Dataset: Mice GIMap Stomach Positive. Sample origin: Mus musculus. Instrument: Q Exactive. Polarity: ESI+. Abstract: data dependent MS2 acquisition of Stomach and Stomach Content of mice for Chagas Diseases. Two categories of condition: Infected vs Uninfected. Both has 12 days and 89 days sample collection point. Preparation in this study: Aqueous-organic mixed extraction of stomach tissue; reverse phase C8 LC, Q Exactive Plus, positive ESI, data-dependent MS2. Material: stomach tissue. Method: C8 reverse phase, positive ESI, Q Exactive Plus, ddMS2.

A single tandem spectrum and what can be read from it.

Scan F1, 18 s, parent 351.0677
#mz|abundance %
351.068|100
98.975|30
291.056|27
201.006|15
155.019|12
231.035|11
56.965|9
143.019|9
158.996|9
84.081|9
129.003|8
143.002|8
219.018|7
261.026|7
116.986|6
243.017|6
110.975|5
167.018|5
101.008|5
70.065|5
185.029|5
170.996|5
By mass alone: 84.081 C5H10N+, 70.065 C4H8N+. Commonly read as 84.081 (lysine or pipecolate immonium), 70.065 (proline immonium), though other structures fit. No formula scored well. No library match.
